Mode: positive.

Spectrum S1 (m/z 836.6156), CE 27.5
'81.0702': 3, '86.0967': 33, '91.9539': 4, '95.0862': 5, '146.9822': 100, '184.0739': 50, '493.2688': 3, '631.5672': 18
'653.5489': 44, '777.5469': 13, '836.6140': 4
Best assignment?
C46H88NNaO8P+; most likely C46H88NO8P as [M+Na]+. No structure assigned. Likely class: Glycerophospholipids. Retention time: 810 s.
Peak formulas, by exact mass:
86.0967 C5H12N+
95.0862 C7H11+
146.9822 C2H5NaO4P+
777.5469 C43H79NaO8P+ (C3H9N lost)
836.6140 C46H88NNaO8P+ precursor

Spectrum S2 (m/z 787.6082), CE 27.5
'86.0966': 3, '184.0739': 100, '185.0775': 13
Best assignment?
The ion is C44H85NO8P+. The selected precursor is its M+1 isotope peak. Retention time: 810 s.

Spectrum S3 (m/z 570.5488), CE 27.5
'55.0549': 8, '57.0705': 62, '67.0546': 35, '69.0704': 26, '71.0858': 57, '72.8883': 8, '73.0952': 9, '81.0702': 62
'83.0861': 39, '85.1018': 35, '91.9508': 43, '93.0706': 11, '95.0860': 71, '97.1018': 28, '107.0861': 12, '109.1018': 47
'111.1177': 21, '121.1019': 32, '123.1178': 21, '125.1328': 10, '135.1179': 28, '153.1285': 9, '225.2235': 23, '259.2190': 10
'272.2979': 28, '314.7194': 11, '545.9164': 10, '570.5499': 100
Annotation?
Low-mass fragments fit 135.1179 C10H15+, 125.1328 C9H17+, 123.1178 C9H15+, 121.1019 C9H13+, 111.1177 C8H15+, 109.1018 C8H13+, 107.0861 C8H11+, 97.1018 C7H13+, 95.0860 C7H11+, 93.0706 C7H9+, 85.1018 C6H13+, 83.0861 C6H11+, 81.0702 C6H9+, 71.0858 C5H11+, 69.0704 C5H9+, 67.0546 C5H7+, 57.0705 C4H9+, 55.0549 C4H7+. Ranked ion formulas (unconfirmed): C35H72NO4+ 0.37. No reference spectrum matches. Retention time: 810 s.

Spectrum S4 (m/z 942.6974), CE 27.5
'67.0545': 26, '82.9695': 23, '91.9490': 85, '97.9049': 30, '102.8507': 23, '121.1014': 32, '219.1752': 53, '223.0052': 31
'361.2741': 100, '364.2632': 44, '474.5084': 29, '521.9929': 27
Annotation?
Low-mass fragments fit 121.1014 C9H13+, 67.0545 C5H7+. No formula scored well. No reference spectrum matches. Retention time: 811 s.

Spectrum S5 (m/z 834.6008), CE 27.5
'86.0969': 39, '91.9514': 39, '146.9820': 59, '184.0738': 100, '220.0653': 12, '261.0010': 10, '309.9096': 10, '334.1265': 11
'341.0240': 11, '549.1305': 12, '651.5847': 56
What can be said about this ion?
Best ion formula, uncertain: C46H86NNaO8P+. This ion alone may not settle the call. Retention time: 811 s.
Peak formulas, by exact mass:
86.0969 C5H12N+
146.9820 C2H5NaO4P+

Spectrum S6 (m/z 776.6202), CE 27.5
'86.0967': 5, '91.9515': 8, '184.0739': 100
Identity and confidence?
C43H87NO8P+; most likely C43H86NO8P as [M+H]+. No structure assigned. This scan alone may not settle the call. Retention time: 811 s.
Peak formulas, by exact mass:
86.0967 C5H12N+
184.0739 C5H15NO4P+

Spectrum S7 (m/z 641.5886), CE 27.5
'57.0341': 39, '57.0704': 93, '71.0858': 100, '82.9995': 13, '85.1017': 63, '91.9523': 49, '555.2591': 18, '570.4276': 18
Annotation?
Low-mass fragments fit 85.1017 C6H13+, 71.0858 C5H11+, 57.0704 C4H9+, 57.0341 C3H5O+. Ranked ion formulas (unconfirmed): C43H77O3+ 0.49. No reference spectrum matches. Retention time: 811 s.

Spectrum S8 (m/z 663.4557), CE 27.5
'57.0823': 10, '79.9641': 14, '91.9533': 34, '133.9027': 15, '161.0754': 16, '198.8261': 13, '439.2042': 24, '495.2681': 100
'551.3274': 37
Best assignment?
[M+H]+ of C42H63O4P; best candidate, uncertain: Tris(2,4-di-tert-butylphenyl)phosphate, CC(C)(C)c1ccc(OP(=O)(Oc2ccc(C(C)(C)C)cc2C(C)(C)C)Oc2ccc(C(C)(C)C)cc2C(C)(C)C)c(C(C)(C)C)c1. This scan alone may not settle the call. Retention time: 811 s.
Peak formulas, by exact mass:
439.2042 C26H32O4P+
495.2681 C30H40O4P+
551.3274 C34H48O4P+
Candidates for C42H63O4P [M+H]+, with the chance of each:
Tris(2,4-di-tert-butylphenyl)phosphate, CC(C)(C)c1ccc(OP(=O)(Oc2ccc(C(C)(C)C)cc2C(C)(C)C)Oc2ccc(C(C)(C)C)cc2C(C)(C)C)c(C(C)(C)C)c1 (0.64)
tris(3,5-ditert-butylphenyl) phosphate, CC(C)(C)c1cc(OP(=O)(Oc2cc(C(C)(C)C)cc(C(C)(C)C)c2)Oc2cc(C(C)(C)C)cc(C(C)(C)C)c2)cc(C(C)(C)C)c1 (0.06)
not listed (0.30)

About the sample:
MS platform: Thermo Q Exactive Orbitrap
Run type: pooled QC
This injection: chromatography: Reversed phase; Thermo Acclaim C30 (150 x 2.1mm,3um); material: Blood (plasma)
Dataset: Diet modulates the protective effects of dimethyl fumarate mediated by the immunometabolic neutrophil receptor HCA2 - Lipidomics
